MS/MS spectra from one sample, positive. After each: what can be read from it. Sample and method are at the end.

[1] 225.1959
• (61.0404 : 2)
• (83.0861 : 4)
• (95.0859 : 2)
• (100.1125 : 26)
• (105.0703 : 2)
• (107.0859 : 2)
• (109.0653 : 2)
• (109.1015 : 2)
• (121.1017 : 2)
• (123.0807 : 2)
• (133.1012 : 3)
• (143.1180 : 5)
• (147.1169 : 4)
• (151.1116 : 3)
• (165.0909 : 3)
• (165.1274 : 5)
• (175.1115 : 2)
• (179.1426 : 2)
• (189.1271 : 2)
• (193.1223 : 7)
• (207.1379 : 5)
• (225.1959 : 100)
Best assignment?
[M+H]+ of C13H24N2O; probably Dicyclohexylurea, O=C(NC1CCCCC1)NC1CCCCC1 or a near isomer. Confidence 0.83. Observed at 512 s.
Assigned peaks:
- 83.0861 C6H11+ (loss of C7H14N2O)
- 95.0859 C7H11+ (loss of C6H14N2O)
- 100.1125 C6H14N+ (loss of C7H11NO)
- 105.0703 C8H9+ (loss of C5H16N2O)
- 107.0859 C8H11+ (loss of C5H14N2O)
- 109.0653 C7H9O+ (loss of C6H16N2)
- 109.1015 C8H13+ (loss of C5H12N2O)
- 121.1017 C9H13+ (loss of C4H12N2O)
- 123.0807 C8H11O+ (loss of C5H14N2)
- 133.1012 C10H13+ (loss of C3H12N2O)
- 143.1180 C7H15N2O+ (loss of C6H10)
- 147.1169 C11H15+ (loss of C2H10N2O)
- 151.1116 C10H15O+ (loss of C3H10N2)
- 165.1274 C11H17O+ (loss of C2H8N2)
- 179.1426 C12H19O+ (loss of CH6N2)
- 225.1959 C13H25N2O+ precursor
Ranked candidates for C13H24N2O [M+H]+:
- 0.45 Dicyclohexylurea, O=C(NC1CCCCC1)NC1CCCCC1
- 0.55 none of these

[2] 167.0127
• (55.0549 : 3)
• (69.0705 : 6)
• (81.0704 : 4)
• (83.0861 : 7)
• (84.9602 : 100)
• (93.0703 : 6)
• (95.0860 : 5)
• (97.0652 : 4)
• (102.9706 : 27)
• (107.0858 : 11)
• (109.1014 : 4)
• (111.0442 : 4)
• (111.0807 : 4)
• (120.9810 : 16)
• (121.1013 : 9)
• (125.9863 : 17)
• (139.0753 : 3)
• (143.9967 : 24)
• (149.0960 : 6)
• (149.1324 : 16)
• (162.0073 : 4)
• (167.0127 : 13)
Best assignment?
Reads as inorganic or metal-containing ion. This scan alone may not settle the call. Confidence 0.78. Observed at 517 s.

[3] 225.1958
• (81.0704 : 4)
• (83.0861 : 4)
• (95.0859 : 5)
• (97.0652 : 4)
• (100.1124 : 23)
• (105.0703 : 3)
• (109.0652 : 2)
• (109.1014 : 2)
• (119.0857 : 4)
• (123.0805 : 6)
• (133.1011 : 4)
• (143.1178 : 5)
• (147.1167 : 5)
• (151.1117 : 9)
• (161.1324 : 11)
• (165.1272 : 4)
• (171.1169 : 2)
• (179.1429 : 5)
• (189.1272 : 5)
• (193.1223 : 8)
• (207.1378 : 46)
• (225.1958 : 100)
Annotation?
Tentative composition C13H25N2O+. Confidence 0.69. Observed at 518 s.
Assigned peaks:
- 81.0704 C6H9+ (loss of C7H16N2O)
- 83.0861 C6H11+ (loss of C7H14N2O)
- 95.0859 C7H11+ (loss of C6H14N2O)
- 97.0652 C6H9O+ (loss of C7H16N2)
- 100.1124 C6H14N+ (loss of C7H11NO)
- 105.0703 C8H9+ (loss of C5H16N2O)
- 109.0652 C7H9O+ (loss of C6H16N2)
- 109.1014 C8H13+ (loss of C5H12N2O)
- 119.0857 C9H11+ (loss of C4H14N2O)
- 123.0805 C8H11O+ (loss of C5H14N2)
- 133.1011 C10H13+ (loss of C3H12N2O)
- 143.1178 C7H15N2O+ (loss of C6H10)
- 147.1167 C11H15+ (loss of C2H10N2O)
- 151.1117 C10H15O+ (loss of C3H10N2)
- 161.1324 C12H17+ (loss of CH8N2O)
- 165.1272 C11H17O+ (loss of C2H8N2)
- 179.1429 C12H19O+ (loss of CH6N2)
- 225.1958 C13H25N2O+ precursor

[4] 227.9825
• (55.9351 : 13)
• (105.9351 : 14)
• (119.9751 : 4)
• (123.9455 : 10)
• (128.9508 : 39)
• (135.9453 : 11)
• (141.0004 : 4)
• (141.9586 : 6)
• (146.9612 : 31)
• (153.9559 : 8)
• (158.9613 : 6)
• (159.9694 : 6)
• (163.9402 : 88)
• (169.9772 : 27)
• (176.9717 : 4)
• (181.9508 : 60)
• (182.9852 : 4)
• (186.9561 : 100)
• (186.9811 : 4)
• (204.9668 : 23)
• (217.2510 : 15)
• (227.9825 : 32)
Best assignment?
Reads as inorganic or metal-containing ion. Confidence 0.80. Observed at 519 s.

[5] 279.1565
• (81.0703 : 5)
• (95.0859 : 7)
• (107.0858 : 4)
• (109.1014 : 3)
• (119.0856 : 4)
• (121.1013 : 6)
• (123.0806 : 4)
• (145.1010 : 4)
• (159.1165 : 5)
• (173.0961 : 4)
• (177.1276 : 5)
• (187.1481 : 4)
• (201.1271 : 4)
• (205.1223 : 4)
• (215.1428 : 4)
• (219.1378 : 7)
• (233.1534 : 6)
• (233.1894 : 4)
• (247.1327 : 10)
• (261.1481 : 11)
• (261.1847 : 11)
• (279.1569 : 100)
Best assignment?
The ion is C14H24NaO4+. This ion alone may not settle the call. Confidence 0.98. Observed at 521 s.
Assigned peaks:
- 81.0703 C6H9+ (loss of C8H15NaO4)
- 95.0859 C7H11+ (loss of C7H13NaO4)
- 107.0858 C8H11+ (loss of C6H13NaO4)
- 109.1014 C8H13+ (loss of C6H11NaO4)
- 119.0856 C9H11+ (loss of C5H13NaO4)
- 121.1013 C9H13+ (loss of C5H11NaO4)
- 123.0806 C8H11O+ (loss of C6H13NaO3)
- 145.1010 C11H13+ (loss of C3H11NaO4)
- 159.1165 C12H15+ (loss of C2H9NaO4)
- 173.0961 C12H13O+ (loss of C2H11NaO3)
- 177.1276 C12H17O+ (loss of C2H7NaO3)
- 187.1481 C14H19+ (loss of H5NaO4)
- 201.1271 C14H17O+ (loss of H7NaO3)
- 205.1223 C13H17O2+ (loss of CH7NaO2)
- 219.1378 C14H19O2+ (loss of H5NaO2)
- 279.1569 C14H24NaO4+ precursor

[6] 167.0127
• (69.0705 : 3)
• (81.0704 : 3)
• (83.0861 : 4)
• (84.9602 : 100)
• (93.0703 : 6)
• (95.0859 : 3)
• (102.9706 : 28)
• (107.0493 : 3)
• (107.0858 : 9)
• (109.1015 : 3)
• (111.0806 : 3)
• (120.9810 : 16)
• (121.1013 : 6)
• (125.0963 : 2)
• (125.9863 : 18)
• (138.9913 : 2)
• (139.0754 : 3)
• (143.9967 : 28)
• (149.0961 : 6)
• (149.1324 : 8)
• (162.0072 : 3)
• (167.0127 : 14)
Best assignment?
Reads as inorganic or metal-containing ion. Confidence 0.80. Observed at 523 s.

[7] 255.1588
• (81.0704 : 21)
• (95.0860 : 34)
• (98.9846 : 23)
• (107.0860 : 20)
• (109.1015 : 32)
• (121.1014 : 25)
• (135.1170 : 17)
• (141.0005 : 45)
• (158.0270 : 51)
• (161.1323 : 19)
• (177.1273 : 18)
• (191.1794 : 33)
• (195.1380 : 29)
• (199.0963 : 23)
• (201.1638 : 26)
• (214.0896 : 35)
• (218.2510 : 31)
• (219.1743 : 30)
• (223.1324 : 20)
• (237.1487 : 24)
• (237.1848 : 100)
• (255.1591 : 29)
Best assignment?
Tentative composition C14H23O4+. Confidence 0.77. Observed at 524 s.
Assigned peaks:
- 81.0704 C6H9+ (loss of C8H14O4)
- 95.0860 C7H11+ (loss of C7H12O4)
- 107.0860 C8H11+ (loss of C6H12O4)
- 109.1015 C8H13+ (loss of C6H10O4)
- 121.1014 C9H13+ (loss of C5H10O4)
- 135.1170 C10H15+ (loss of C4H8O4)
- 161.1323 C12H17+ (loss of C2H6O4)
- 177.1273 C12H17O+ (loss of C2H6O3)
- 195.1380 C12H19O2+ (loss of C2H4O2)
- 199.0963 C10H15O4+ (loss of C4H8)
- 223.1324 C13H19O3+ (loss of CH4O)
- 237.1487 C14H21O3+ (loss of H2O)
- 255.1591 C14H23O4+ precursor

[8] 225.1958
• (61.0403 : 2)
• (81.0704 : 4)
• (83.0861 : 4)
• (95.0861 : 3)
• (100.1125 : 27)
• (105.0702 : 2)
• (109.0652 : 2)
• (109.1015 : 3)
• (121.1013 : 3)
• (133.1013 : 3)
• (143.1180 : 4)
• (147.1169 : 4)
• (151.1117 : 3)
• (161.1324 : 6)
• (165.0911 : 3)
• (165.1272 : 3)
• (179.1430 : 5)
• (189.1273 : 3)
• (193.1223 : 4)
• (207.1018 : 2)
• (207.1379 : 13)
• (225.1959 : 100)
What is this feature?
[M+H]+ of C13H24N2O; probably Dicyclohexylurea, O=C(NC1CCCCC1)NC1CCCCC1 or a near isomer. Confidence 0.81. Observed at 525 s.
Assigned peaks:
- 81.0704 C6H9+ (loss of C7H16N2O)
- 83.0861 C6H11+ (loss of C7H14N2O)
- 95.0861 C7H11+ (loss of C6H14N2O)
- 100.1125 C6H14N+ (loss of C7H11NO)
- 105.0702 C8H9+ (loss of C5H16N2O)
- 109.0652 C7H9O+ (loss of C6H16N2)
- 109.1015 C8H13+ (loss of C5H12N2O)
- 121.1013 C9H13+ (loss of C4H12N2O)
- 133.1013 C10H13+ (loss of C3H12N2O)
- 143.1180 C7H15N2O+ (loss of C6H10)
- 147.1169 C11H15+ (loss of C2H10N2O)
- 151.1117 C10H15O+ (loss of C3H10N2)
- 161.1324 C12H17+ (loss of CH8N2O)
- 165.1272 C11H17O+ (loss of C2H8N2)
- 179.1430 C12H19O+ (loss of CH6N2)
- 225.1959 C13H25N2O+ precursor
Ranked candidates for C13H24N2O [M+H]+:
- 0.44 Dicyclohexylurea, O=C(NC1CCCCC1)NC1CCCCC1
- 0.56 none of these

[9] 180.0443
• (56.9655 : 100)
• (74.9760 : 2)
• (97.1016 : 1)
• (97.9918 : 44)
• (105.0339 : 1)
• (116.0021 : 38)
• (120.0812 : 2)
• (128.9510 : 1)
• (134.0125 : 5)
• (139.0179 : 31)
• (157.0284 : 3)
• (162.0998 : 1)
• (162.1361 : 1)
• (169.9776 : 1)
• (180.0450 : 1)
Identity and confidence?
Likely calcium adduct ion: CaC6H10N3O+. Confidence 0.90. Observed at 525 s.

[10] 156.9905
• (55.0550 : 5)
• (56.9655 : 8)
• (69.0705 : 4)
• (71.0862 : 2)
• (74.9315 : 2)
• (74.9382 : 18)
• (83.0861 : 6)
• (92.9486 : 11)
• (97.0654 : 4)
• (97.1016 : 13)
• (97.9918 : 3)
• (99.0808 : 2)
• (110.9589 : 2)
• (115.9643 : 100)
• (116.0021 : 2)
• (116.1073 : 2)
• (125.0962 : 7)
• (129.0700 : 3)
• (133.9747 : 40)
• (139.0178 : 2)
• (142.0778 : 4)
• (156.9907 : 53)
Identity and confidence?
Reads as inorganic or metal-containing ion. Confidence 0.80. Observed at 526 s.

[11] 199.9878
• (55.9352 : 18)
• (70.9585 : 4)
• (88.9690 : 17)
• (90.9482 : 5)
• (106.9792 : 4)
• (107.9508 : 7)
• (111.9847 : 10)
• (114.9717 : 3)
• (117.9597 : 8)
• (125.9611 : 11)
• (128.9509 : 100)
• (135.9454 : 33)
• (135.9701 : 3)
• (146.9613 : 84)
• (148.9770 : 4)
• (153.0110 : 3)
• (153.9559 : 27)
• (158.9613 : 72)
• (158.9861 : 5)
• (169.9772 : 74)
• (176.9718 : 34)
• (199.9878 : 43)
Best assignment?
Reads as inorganic or metal-containing ion. Confidence 0.80. Observed at 528 s.

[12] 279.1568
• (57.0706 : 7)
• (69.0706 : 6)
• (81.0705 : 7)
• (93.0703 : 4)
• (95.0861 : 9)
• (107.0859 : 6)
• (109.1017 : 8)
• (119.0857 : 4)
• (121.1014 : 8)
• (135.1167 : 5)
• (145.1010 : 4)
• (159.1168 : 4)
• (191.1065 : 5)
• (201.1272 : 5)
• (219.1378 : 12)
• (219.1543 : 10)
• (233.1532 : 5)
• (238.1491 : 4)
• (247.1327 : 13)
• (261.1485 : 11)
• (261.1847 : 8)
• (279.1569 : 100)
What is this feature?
The ion is C14H24NaO4+. This ion alone may not settle the call. Confidence 0.96. Observed at 528 s.
Assigned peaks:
- 57.0706 C4H9+
- 69.0706 C5H9+
- 81.0705 C6H9+ (loss of C8H15NaO4)
- 93.0703 C7H9+ (loss of C7H15NaO4)
- 95.0861 C7H11+ (loss of C7H13NaO4)
- 107.0859 C8H11+ (loss of C6H13NaO4)
- 109.1017 C8H13+ (loss of C6H11NaO4)
- 119.0857 C9H11+ (loss of C5H13NaO4)
- 121.1014 C9H13+ (loss of C5H11NaO4)
- 135.1167 C10H15+ (loss of C4H9NaO4)
- 145.1010 C11H13+ (loss of C3H11NaO4)
- 159.1168 C12H15+ (loss of C2H9NaO4)
- 191.1065 C12H15O2+ (loss of C2H9NaO2)
- 201.1272 C14H17O+ (loss of H7NaO3)
- 219.1378 C14H19O2+ (loss of H5NaO2)
- 279.1569 C14H24NaO4+ precursor

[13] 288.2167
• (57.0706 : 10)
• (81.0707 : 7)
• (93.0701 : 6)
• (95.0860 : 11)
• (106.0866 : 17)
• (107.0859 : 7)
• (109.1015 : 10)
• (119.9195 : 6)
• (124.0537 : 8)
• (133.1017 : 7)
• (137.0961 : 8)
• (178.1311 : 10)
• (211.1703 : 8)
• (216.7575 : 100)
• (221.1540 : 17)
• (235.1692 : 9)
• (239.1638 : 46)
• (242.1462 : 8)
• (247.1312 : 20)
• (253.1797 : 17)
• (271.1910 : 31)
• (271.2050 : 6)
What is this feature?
The ion is C15H30NO4+. Confidence 0.98. Observed at 534 s.
Assigned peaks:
- 57.0706 C4H9+
- 81.0707 C6H9+
- 93.0701 C7H9+ (loss of C8H21NO4)
- 95.0860 C7H11+ (loss of C8H19NO4)
- 107.0859 C8H11+ (loss of C7H19NO4)
- 109.1015 C8H13+ (loss of C7H17NO4)
- 133.1017 C10H13+ (loss of C5H17NO4)
- 137.0961 C9H13O+ (loss of C6H17NO3)
- 211.1703 C13H23O2+ (loss of C2H7NO2)
- 221.1540 C14H21O2+ (loss of CH9NO2)
- 235.1692 C15H23O2+ (loss of 2 H2O + NH3)
- 239.1638 C14H23O3+ (loss of CH7NO)
- 253.1797 C15H25O3+ (loss of H2O + NH3)
- 271.1910 C15H27O4+ (loss of NH3)

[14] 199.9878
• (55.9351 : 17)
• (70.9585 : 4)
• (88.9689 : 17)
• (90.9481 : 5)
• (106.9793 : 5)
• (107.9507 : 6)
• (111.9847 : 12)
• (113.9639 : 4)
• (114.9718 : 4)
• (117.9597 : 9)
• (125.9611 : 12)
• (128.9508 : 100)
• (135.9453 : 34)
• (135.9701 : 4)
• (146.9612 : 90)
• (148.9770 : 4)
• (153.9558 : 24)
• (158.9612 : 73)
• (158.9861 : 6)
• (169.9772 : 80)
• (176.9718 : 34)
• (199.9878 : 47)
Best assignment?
Reads as inorganic or metal-containing ion. Confidence 0.80. Observed at 534 s.

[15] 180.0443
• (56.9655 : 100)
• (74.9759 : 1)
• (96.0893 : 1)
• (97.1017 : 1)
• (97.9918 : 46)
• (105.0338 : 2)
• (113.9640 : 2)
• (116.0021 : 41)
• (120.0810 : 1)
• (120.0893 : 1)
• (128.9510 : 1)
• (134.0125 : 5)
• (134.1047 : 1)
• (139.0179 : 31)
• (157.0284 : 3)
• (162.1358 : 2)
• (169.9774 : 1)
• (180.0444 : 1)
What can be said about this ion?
Likely calcium adduct ion: CaC6H10N3O+. Confidence 0.94. Observed at 537 s.

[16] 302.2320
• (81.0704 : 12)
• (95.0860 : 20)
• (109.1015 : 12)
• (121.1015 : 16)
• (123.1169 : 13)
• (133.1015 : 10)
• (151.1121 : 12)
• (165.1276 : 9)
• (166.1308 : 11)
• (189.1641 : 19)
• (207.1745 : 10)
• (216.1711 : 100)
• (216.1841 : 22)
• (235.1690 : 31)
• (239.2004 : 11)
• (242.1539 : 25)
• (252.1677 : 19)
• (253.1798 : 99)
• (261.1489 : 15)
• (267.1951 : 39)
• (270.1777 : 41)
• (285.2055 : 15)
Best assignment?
Tentative composition C16H32NO4+. Confidence 0.84. Observed at 539 s.
Assigned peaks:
- 81.0704 C6H9+
- 95.0860 C7H11+
- 109.1015 C8H13+ (loss of C8H19NO4)
- 121.1015 C9H13+ (loss of C7H19NO4)
- 123.1169 C9H15+ (loss of C7H17NO4)
- 133.1015 C10H13+ (loss of C6H19NO4)
- 151.1121 C10H15O+ (loss of C6H17NO3)
- 165.1276 C11H17O+ (loss of C5H15NO3)
- 189.1641 C14H21+ (loss of C2H11NO4)
- 207.1745 C14H23O+ (loss of C2H9NO3)
- 235.1690 C15H23O2+ (loss of CH9NO2)
- 239.2004 C15H27O2+ (loss of CH5NO2)
- 253.1798 C15H25O3+ (loss of CH7NO)
- 267.1951 C16H27O3+ (loss of H2O + NH3)

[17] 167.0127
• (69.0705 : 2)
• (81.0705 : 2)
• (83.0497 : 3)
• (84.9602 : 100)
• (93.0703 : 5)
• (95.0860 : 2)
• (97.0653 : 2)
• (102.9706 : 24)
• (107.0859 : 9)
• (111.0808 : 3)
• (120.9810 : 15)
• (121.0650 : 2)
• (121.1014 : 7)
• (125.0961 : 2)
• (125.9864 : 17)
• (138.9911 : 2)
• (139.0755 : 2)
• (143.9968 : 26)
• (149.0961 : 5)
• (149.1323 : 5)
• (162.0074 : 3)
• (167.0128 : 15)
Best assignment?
Reads as inorganic or metal-containing ion. Confidence 0.80. Observed at 541 s.

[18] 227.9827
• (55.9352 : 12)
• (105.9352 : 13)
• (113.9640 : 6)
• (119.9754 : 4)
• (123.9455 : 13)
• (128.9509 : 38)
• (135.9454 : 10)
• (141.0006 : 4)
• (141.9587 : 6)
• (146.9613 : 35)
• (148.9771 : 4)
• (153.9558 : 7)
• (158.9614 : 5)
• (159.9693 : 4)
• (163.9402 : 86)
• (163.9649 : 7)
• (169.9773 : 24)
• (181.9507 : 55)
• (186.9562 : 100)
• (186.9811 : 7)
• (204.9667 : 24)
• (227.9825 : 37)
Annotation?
Reads as inorganic or metal-containing ion. Confidence 0.80. Observed at 542 s.

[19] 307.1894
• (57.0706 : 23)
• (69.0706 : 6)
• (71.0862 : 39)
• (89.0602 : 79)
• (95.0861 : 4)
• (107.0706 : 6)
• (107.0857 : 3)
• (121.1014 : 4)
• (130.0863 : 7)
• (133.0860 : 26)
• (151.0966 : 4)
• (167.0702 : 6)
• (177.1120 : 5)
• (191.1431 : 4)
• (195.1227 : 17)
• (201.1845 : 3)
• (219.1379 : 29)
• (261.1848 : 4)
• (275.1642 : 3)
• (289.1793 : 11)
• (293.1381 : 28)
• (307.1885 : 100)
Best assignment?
Losses from the precursor: H2O to 289.1793. Ranked ion formulas (unconfirmed): C18H27O4+ (score 0.82, explains 64%). Assuming C18H27O4+: fragment formulas: 275.1642 C17H23O3+, 261.1848 C17H25O2+, 219.1379 C14H19O2+, 191.1431 C13H19O+, 167.0702 C9H11O3+, 151.0966 C6H15O4+, 121.1014 C9H13+, 107.0857 C8H11+, 107.0706 C4H11O3+, 95.0861 C7H11+, 71.0862 C5H11+, 69.0706 C5H9+, 57.0706 C4H9+. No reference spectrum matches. Observed at 543 s.

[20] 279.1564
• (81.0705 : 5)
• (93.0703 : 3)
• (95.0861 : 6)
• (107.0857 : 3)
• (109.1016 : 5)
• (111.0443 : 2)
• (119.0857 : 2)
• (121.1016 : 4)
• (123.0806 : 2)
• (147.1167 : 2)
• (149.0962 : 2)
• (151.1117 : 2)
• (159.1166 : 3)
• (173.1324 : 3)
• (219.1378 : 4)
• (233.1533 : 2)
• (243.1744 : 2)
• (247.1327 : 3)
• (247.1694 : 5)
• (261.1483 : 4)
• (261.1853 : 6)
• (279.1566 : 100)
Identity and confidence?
Fragments with one fitting formula: 151.1117 C10H15O+, 123.0806 C8H11O+, 121.1016 C9H13+, 111.0443 C6H7O2+, 109.1016 C8H13+, 107.0857 C8H11+, 95.0861 C7H11+, 93.0703 C7H9+, 81.0705 C6H9+. No formula scored well. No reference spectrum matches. Observed at 546 s.

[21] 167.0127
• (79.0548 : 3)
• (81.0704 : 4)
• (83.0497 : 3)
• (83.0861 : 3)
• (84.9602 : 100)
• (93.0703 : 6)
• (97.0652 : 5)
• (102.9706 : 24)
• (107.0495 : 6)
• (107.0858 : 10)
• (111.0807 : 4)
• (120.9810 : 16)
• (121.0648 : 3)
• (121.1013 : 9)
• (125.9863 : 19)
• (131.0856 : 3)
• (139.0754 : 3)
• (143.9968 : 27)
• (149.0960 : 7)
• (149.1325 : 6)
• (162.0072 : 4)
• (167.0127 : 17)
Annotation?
Reads as inorganic or metal-containing ion. Confidence 0.80. Observed at 547 s.

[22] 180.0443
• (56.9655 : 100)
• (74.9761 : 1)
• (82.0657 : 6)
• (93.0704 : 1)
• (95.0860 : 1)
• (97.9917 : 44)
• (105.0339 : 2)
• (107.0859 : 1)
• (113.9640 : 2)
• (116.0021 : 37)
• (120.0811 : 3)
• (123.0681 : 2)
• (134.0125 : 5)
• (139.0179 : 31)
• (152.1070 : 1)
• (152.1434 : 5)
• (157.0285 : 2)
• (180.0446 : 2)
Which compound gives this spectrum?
Likely calcium adduct ion: CaC6H10N3O+. Confidence 0.94. Observed at 548 s.

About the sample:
Source given for the study: Synechococcus and Environmental
Acquired on: Q-Exactive HF
Preparation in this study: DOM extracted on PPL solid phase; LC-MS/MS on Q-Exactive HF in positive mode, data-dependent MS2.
Method: Q-Exactive HF, positive mode, MS2
Project: InterLab DOM Comparison Lab 8 - Raw and mzML files
Accession: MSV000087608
